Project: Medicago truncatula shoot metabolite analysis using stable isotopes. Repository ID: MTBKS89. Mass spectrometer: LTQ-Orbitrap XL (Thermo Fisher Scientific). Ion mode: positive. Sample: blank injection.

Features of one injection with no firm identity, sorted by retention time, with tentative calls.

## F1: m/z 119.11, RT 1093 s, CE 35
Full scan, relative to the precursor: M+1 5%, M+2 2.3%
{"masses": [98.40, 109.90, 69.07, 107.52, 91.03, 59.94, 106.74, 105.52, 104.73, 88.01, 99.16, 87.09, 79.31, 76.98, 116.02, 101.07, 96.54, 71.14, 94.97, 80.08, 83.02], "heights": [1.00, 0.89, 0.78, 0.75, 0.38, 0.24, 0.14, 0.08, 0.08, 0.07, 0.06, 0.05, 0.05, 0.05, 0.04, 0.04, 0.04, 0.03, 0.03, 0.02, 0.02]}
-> Ion formula probably C6H15O2+. The call may need more than this one scan.

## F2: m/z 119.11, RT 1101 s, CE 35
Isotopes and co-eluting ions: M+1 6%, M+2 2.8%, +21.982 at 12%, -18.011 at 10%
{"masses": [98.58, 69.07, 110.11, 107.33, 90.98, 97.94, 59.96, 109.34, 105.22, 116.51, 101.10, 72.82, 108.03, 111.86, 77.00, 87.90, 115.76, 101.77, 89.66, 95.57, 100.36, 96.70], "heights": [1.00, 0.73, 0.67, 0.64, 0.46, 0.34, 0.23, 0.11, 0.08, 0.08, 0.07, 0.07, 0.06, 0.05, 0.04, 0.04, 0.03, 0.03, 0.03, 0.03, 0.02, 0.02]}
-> Ion formula probably C6H15O2+. The call may need more than this one scan.

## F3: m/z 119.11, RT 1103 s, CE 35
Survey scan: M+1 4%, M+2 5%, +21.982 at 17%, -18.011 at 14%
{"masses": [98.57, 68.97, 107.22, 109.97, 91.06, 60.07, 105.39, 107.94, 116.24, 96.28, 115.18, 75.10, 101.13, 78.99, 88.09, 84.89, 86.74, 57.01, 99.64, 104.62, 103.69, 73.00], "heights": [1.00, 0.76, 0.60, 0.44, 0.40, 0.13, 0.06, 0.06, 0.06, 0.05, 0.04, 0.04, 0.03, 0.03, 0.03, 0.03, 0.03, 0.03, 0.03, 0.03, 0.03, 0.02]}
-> Ion formula probably C6H15O2+. The call may need more than this one scan.

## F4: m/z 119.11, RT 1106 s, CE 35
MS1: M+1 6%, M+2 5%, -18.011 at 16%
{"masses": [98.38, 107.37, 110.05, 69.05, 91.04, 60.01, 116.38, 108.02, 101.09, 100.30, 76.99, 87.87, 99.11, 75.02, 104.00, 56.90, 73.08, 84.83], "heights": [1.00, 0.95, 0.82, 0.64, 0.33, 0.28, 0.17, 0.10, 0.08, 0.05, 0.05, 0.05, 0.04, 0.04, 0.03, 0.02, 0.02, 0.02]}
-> Ion formula probably C6H15O2+. The call may need more than this one scan.

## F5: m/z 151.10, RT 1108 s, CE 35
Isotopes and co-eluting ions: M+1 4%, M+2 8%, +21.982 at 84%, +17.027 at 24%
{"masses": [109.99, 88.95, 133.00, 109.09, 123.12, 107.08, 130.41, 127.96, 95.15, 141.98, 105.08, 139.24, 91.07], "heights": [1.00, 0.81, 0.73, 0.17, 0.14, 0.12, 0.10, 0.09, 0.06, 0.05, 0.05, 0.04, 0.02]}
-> Ion formula probably C6H15O4+. The call may need more than this one scan.

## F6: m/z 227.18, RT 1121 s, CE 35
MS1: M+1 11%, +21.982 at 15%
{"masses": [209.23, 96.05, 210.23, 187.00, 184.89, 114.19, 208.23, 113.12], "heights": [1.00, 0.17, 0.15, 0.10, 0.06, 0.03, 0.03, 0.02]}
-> Ion formula probably C12H23N2O2+. The call may need more than this one scan.

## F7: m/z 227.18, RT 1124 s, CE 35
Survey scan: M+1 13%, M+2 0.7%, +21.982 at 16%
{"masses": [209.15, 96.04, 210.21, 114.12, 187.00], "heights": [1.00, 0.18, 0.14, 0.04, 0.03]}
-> Ion formula probably C12H23N2O2+. The call may need more than this one scan.

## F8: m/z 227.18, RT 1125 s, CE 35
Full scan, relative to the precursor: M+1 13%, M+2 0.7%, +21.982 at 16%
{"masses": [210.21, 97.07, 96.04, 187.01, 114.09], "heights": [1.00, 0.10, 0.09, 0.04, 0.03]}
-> Ion formula probably C12H23N2O2+. The call may need more than this one scan.
